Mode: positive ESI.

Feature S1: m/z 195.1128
mz:84.082 int:0.12
mz:86.095 int:0.10 <C5H12N+>
mz:98.060 int:1.00 <C5H8NO+ loss of C5H7NO>
mz:107.049 int:0.44 <C7H7O+ loss of C3H8N2O>
mz:110.077 int:0.06
mz:113.081 int:0.06
mz:115.053 int:0.12
mz:118.924 int:0.07
mz:118.961 int:0.09
mz:120.081 int:0.05 <C8H10N+ loss of C2H5NO2>
mz:124.059 int:0.06
mz:126.107 int:0.06
mz:132.901 int:0.06
mz:135.044 int:0.43 <C8H7O2+ loss of C2H8N2>
mz:136.932 int:0.11
mz:139.083 int:0.06
mz:141.953 int:0.06
mz:146.973 int:0.10
mz:157.018 int:0.06
mz:167.115 int:0.07
mz:182.025 int:0.07
mz:195.111 int:0.23 <C10H15N2O2+ (precursor)>
Composition C10H15N2O2+; not identified further. This scan alone may not settle the call. Eluted at 128 s.

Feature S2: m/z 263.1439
mz:84.044 int:0.28 <C4H6NO+>
mz:84.081 int:0.58 <C5H10N+>
mz:86.096 int:1.00 <C5H12N+>
mz:98.973 int:0.08
mz:104.052 int:0.11
mz:110.070 int:0.20
mz:116.986 int:0.07
mz:120.082 int:0.29
mz:122.059 int:0.12
mz:129.103 int:0.20 <C6H13N2O+>
mz:130.065 int:0.12 <C9H8N+>
mz:146.062 int:0.10
mz:147.111 int:0.07
mz:149.109 int:0.09
mz:167.082 int:0.35 <C8H11N2O2+ loss of C3H12OS>
mz:168.081 int:0.07
mz:182.061 int:0.07
mz:195.077 int:0.44
mz:196.072 int:0.08
mz:201.040 int:0.07
mz:244.167 int:0.25
mz:261.129 int:0.08
[M+H]+ of C11H22N2O3S; a weak lead is H-Ile-Met-OH, CCC(C)C(N)C(=O)NC(CCSC)C(=O)O or something close to it. Likely class: Carboxylic acids and derivatives. This scan alone may not settle the call. Eluted at 129 s.
Candidates for C11H22N2O3S [M+H]+, with the chance of each: Leu-met, CSCCC(NC(=O)C(N)CC(C)C)C(=O)O 0.15; H-Ile-Met-OH, CCC(C)C(N)C(=O)NC(CCSC)C(=O)O 0.05; other 0.80

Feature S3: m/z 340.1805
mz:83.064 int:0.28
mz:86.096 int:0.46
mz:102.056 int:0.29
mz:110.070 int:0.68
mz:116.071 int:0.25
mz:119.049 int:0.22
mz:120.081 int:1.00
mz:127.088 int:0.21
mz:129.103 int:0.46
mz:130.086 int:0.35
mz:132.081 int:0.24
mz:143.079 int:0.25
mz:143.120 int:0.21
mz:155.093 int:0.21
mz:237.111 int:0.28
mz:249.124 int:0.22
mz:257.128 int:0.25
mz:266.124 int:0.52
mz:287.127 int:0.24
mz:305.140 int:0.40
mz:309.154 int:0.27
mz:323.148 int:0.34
Small ions: 132.081 C9H10N+, 129.103 C6H13N2O+, 120.081 C8H10N+, 116.071 C5H10NO2+, 86.096 C5H12N+. Possible markers: 120.081 (phenylalanine immonium), 86.096 (leucine or isoleucine immonium). Eluted at 129 s.

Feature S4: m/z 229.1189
mz:82.052 int:0.04
mz:84.044 int:0.59 <C4H6NO+>
mz:84.081 int:0.09 <C5H10N+>
mz:85.083 int:0.04
mz:86.096 int:0.97 <C5H12N+>
mz:87.100 int:0.09
mz:110.070 int:0.05
mz:113.109 int:0.07
mz:116.071 int:1.00 <C5H10NO2+>
mz:117.074 int:0.05
mz:118.086 int:0.04
mz:121.082 int:0.03
mz:123.057 int:0.03
mz:138.094 int:0.03
mz:141.103 int:0.07 <C7H13N2O+ loss of C3H4O3>
mz:142.001 int:0.03
mz:152.076 int:0.03
mz:157.125 int:0.03
mz:167.061 int:0.03
mz:182.127 int:0.03
mz:183.115 int:0.14
mz:195.032 int:0.03
Likely formula C10H16N2O4 ([M+H]+, ion C10H17N2O4+). Likely class: Carboxylic acids and derivatives. Eluted at 130 s.

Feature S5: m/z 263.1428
mz:84.043 int:0.15
mz:84.081 int:0.13 <C5H10N+>
mz:86.096 int:1.00 <C5H12N+>
mz:98.059 int:0.07 <C5H8NO+>
mz:104.052 int:0.04 <C4H10NS+>
mz:110.069 int:0.07
mz:120.080 int:0.15
mz:122.064 int:0.05 <C4H12NOS+>
mz:124.113 int:0.06 <C8H14N+>
mz:129.101 int:0.08 <C6H13N2O+>
mz:130.087 int:0.08 <C6H12NO2+>
mz:138.055 int:0.05 <C7H8NO2+>
mz:147.112 int:0.06 <C6H15N2O2+>
mz:156.088 int:0.05
mz:157.136 int:0.08
mz:167.082 int:0.16 <C8H11N2O2+ loss of C3H12OS>
mz:168.086 int:0.06
mz:195.075 int:0.23
mz:196.077 int:0.06
mz:212.103 int:0.05
mz:244.170 int:0.12
mz:261.123 int:0.05
Likely formula C11H22N2O3S ([M+H]+, ion C11H23N2O3S+). Likely class: Carboxylic acids and derivatives. Eluted at 130 s.

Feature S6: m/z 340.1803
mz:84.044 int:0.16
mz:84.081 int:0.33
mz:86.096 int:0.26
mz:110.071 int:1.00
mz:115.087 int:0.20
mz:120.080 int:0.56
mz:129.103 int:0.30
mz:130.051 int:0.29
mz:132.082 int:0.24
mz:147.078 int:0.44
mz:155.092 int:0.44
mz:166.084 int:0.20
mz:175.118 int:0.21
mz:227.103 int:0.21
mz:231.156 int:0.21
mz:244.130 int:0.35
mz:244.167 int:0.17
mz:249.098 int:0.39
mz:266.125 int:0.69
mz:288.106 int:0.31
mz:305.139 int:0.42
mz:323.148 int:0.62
Small ions: 155.092 C6H11N4O+, 130.051 C5H8NO3+, 129.103 C6H13N2O+, 120.080 C8H10N+, 115.087 C5H11N2O+, 86.096 C5H12N+, 84.081 C5H10N+, 84.044 C4H6NO+. Possible markers: 120.080 (phenylalanine immonium), 86.096 (leucine or isoleucine immonium), 84.081 (lysine or pipecolate immonium). Eluted at 132 s.

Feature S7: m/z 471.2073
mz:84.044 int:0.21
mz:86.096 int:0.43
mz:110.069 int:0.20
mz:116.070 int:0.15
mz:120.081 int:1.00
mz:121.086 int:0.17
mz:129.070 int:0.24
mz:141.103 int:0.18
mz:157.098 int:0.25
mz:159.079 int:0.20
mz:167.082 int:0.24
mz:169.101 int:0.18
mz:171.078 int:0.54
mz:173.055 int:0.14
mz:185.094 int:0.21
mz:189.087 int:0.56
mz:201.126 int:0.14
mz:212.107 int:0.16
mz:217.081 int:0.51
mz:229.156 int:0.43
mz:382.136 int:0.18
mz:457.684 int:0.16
Small ions: 173.055 C6H9N2O4+, 169.101 C13H13+, 129.070 C10H9+, 120.081 C8H10N+, 116.070 C5H10NO2+, 86.096 C5H12N+, 84.044 C4H6NO+. Possible markers: 120.081 (phenylalanine immonium), 86.096 (leucine or isoleucine immonium), 84.044 (glutamate or glutamine fragment). Eluted at 172 s.

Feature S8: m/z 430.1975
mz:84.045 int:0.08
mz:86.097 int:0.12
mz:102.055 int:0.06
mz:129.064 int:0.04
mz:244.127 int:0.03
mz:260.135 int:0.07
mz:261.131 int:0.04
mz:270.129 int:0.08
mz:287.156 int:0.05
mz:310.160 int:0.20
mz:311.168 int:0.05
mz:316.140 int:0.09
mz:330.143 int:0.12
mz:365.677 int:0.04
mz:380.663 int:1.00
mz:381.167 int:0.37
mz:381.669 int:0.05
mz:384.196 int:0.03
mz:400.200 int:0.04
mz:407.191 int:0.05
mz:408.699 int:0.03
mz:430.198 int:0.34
Small ions: 102.055 C4H8NO2+, 86.097 C5H12N+, 84.045 C4H6NO+. Eluted at 175 s.

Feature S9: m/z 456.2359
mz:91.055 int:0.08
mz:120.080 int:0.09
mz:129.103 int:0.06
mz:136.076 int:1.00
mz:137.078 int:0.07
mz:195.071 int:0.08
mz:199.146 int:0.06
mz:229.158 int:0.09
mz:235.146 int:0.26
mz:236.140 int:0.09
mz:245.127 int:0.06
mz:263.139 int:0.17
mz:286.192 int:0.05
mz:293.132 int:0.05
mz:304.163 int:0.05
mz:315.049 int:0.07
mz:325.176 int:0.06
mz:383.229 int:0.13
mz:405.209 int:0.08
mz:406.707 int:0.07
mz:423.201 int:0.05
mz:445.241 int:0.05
Small ions: 136.076 C8H10NO+, 129.103 C6H13N2O+, 120.080 C8H10N+, 91.055 C7H7+. Possible markers: 136.076 (tyrosine immonium). Eluted at 188 s.

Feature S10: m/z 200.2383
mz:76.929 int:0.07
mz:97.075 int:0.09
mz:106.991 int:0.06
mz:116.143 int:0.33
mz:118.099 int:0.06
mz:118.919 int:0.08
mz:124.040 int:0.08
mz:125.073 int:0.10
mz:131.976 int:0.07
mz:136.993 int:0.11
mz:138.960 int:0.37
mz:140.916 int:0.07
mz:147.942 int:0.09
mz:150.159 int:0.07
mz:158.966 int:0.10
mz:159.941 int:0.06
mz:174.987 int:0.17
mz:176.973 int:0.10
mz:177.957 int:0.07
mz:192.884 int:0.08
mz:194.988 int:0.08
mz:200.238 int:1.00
Best ion formula, uncertain: C13H30N+. This scan alone may not settle the call. Eluted at 231 s.

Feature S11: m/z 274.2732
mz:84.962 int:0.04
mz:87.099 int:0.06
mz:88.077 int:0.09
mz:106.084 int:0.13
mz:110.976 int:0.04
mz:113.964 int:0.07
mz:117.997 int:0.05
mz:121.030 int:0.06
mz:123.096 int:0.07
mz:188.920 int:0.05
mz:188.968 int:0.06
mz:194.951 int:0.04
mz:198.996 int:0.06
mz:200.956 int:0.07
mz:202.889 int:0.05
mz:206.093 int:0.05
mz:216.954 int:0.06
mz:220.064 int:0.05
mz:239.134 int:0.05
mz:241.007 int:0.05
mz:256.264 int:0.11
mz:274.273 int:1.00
Composition C16H36NO2+; not identified further. This scan alone may not settle the call. Eluted at 261 s.

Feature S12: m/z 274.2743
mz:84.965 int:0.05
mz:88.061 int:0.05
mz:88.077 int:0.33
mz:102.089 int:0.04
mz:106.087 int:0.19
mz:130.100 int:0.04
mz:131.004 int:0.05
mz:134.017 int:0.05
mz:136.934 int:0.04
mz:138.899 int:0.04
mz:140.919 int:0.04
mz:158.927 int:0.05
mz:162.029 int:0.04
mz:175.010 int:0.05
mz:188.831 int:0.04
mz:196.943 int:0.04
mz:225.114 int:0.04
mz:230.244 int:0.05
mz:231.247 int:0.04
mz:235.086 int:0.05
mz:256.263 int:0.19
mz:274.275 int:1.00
[M+H]+ of C16H35NO2; a weak lead is Lauryldiethanolamine, CCCCCCCCCCCCN(CCO)CCO or something close to it. Eluted at 261 s.

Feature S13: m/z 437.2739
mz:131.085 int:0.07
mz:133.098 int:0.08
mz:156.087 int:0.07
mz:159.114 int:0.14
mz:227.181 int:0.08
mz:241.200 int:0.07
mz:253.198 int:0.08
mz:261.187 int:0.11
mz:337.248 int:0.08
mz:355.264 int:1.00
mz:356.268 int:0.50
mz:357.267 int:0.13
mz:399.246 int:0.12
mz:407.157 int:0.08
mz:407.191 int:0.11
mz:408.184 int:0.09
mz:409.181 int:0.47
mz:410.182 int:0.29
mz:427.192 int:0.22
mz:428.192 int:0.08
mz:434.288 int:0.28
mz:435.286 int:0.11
Best ion formula, uncertain: C25H41O4S+. This scan alone may not settle the call. Much of the strong signal is not assigned to this ion. Eluted at 294 s.

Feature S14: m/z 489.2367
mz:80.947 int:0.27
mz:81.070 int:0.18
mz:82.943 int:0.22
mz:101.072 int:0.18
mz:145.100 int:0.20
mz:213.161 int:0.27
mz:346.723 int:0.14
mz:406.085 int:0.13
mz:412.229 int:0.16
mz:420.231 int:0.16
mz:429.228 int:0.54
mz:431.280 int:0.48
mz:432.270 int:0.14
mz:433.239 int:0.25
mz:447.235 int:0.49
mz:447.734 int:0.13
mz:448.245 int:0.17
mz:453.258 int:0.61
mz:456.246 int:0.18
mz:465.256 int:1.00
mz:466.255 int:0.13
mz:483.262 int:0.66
Mass differences fit HCl to 453.258. Small ions: 101.072 C4H9N2O+, 81.070 C6H9+. Eluted at 297 s.

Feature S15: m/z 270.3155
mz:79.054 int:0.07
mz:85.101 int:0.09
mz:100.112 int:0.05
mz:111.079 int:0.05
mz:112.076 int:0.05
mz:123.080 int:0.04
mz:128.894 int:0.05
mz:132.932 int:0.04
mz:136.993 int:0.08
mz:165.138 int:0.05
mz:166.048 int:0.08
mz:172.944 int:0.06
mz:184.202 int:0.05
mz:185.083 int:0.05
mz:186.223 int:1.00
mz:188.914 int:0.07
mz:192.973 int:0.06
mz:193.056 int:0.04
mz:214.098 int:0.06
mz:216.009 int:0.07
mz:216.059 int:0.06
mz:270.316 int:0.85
Best ion formula, uncertain: C18H40N+. Eluted at 313 s.

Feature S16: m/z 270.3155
mz:84.958 int:0.01
mz:85.102 int:0.03
mz:98.060 int:0.01
mz:102.127 int:0.03
mz:112.990 int:0.01
mz:114.126 int:0.01
mz:117.068 int:0.02
mz:128.954 int:0.01
mz:156.886 int:0.01
mz:169.067 int:0.01
mz:184.206 int:0.05 <C12H26N+ loss of C6H14>
mz:186.222 int:0.22 <C12H28N+ loss of C6H12>
mz:187.221 int:0.04
mz:196.946 int:0.01
mz:202.955 int:0.01
mz:220.924 int:0.01
mz:220.964 int:0.01
mz:240.203 int:0.01
mz:243.999 int:0.01
mz:258.934 int:0.01
mz:268.163 int:0.01
mz:270.315 int:1.00 <C18H40N+ (precursor)>
Composition C18H40N+; not identified further. This scan alone may not settle the call. Eluted at 323 s.

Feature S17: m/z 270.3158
mz:102.127 int:0.03
mz:114.129 int:0.01
mz:184.209 int:0.02
mz:186.221 int:0.22 <C12H28N+ loss of C6H12>
mz:187.226 int:0.03
mz:231.873 int:0.01
mz:270.316 int:1.00 <C18H40N+ (precursor)>
Composition C18H40N+; not identified further. This scan alone may not settle the call. Eluted at 325 s.

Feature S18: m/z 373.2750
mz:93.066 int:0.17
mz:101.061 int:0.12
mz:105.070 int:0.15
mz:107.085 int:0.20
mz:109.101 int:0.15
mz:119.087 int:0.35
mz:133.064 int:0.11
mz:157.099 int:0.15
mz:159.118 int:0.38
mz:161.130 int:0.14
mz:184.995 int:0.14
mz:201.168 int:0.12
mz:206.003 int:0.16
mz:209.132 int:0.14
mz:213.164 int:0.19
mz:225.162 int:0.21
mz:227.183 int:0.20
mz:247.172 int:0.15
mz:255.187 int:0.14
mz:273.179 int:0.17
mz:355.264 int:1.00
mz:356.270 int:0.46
Composition C24H37O3+; not identified further. Eluted at 337 s.

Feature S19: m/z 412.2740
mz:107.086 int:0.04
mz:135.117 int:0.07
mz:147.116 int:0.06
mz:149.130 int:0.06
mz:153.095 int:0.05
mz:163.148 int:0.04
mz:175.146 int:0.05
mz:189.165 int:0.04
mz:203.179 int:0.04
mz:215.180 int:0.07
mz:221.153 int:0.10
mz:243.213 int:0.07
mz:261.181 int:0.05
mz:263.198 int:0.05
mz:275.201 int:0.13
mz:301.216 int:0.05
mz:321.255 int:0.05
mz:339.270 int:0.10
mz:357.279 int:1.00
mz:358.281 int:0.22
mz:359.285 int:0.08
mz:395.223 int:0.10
Small ions: 147.116 C11H15+, 135.117 C10H15+. Eluted at 357 s.

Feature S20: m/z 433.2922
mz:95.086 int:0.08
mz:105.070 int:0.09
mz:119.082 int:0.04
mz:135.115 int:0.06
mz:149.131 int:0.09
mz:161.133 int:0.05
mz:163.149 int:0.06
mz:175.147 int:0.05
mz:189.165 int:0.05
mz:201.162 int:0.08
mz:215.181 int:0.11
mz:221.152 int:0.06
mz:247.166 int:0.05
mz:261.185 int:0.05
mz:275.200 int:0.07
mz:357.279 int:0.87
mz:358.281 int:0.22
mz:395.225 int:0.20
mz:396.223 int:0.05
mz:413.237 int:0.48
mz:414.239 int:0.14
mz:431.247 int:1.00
Composition C24H42NaO5+; not identified further. Another ion of the same compound would help confirm this. Much of the strong signal is not assigned to this ion. Eluted at 357 s.

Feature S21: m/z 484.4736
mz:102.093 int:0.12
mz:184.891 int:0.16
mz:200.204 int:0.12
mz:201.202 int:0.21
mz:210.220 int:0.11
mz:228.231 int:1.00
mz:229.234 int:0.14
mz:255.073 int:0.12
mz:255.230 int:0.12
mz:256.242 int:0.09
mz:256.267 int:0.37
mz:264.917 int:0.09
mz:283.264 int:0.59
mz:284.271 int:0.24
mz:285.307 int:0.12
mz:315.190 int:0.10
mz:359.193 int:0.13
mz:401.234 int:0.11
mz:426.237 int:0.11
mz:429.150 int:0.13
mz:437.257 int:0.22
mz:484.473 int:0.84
Best ion formula, uncertain: C30H62NO3+. Eluted at 399 s.

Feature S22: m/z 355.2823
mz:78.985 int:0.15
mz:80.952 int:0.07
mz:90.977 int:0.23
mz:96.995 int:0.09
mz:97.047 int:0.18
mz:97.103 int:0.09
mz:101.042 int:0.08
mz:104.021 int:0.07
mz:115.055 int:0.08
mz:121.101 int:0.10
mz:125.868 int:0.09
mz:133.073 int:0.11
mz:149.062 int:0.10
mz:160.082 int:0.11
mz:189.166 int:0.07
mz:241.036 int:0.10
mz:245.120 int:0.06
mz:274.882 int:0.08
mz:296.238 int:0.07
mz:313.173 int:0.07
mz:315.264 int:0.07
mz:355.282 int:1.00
Small ions: 121.101 C9H13+, 115.055 C9H7+. Eluted at 402 s.

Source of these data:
Organism or sample type: Lactobacillus gasseri
Instrument: maXis
Study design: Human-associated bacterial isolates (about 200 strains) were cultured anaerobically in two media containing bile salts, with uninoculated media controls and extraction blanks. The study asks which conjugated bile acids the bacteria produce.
Material: bacterial culture
Strain: Lactobacillus gasseri EX336960VC01
Extract: methanol
Method: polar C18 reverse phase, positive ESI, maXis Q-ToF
Medium: reinforced clostridial medium with bile salts
Time: 72 h anaerobic incubation
Title: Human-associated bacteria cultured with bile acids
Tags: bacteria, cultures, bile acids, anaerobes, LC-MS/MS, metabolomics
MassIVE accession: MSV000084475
